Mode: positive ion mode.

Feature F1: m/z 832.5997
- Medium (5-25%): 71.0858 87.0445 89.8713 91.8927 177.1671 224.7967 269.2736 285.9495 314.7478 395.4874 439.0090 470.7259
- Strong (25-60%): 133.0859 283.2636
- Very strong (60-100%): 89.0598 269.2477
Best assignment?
By mass alone: 133.0859 C6H13O3+, 89.0598 C4H9O2+, 87.0445 C4H7O2+. tR 6.3 min.

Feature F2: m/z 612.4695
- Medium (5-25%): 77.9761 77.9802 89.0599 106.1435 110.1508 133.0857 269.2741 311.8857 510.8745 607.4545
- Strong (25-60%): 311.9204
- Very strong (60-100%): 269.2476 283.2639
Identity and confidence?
Ion C31H66NO10+, likely [M+NH4]+ of C31H62O10; structure open. A better scan would help confirm this. Estimated probability 0.81. tR 6.3 min.
Structure candidates for C31H62O10 [M+NH4]+, most likely first: CCCCCCCCCCCCCCC(=O)OCCOCCOCCOCCOCCOCCOCCOCCO (in silico): 13% | not listed: 87%

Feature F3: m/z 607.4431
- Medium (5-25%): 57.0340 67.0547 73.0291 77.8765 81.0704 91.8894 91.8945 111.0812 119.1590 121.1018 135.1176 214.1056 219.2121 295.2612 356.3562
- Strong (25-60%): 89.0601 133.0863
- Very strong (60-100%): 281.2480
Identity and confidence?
Tentative composition C32H63O10+. Another ion of the same compound would help confirm this. Estimated probability 0.82. tR 6.3 min.

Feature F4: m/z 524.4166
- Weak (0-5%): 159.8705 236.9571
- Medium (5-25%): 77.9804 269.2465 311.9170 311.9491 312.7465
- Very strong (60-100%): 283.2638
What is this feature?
Formula candidates: C27H58NO8+ (32% of fragment height). tR 6.4 min.

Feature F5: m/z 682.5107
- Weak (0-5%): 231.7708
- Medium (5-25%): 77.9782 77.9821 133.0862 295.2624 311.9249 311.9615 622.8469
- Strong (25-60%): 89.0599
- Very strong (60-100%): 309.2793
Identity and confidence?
By mass alone: 133.0862 C6H13O3+, 89.0599 C4H9O2+. tR 6.5 min.

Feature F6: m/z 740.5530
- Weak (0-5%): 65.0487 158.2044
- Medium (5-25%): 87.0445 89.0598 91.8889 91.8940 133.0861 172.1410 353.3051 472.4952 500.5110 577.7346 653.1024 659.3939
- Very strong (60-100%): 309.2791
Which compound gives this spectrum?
By mass alone: 133.0861 C6H13O3+, 89.0598 C4H9O2+, 87.0445 C4H7O2+. Formula candidates: C38H78NO12+ (49% of fragment height). tR 6.8 min.

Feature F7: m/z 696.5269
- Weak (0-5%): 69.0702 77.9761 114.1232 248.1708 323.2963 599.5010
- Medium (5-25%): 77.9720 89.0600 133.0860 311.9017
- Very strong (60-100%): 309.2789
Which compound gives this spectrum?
Tentatively CCCCCCCCC=CCCCCCCCC(=O)OCCOCCOCCOCCOCCOCCOCCOCCOCCO or a related isomer (C36H70O11, [M+NH4]+). Likely class: Fatty Acyls. Estimated probability 0.61. tR 6.8 min.
Structure candidates for C36H70O11 [M+NH4]+, most likely first: CCCCCCCCC=CCCCCCCCC(=O)OCCOCCOCCOCCOCCOCCOCCOCCOCCO: 61% | not listed: 39%

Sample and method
Organism or sample type: Homo sapiens
Acquired on: Q Exactive
Study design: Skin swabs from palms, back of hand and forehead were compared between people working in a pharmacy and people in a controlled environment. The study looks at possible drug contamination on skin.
Sample: material: skin swab
Dataset: Pharm vs Control Skin study
Keywords: Skin, Metabolomics, Drugs
Repository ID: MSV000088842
